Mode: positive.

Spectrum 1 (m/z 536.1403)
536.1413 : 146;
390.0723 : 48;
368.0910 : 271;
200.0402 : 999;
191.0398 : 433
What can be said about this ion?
Ranked ion formulas (unconfirmed): C28H23N3NaO7+ 0.22. tR 9.0 min.

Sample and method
Organism or sample type: Homo sapiens
MS platform: Q-Exactive HF
Study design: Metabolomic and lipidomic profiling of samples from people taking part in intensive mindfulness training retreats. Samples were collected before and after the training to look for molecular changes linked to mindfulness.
Treatment: before mindfulness training (control)
Time: before training
Study: Metabolomic and lipidomic analysis of mindfulness treatment
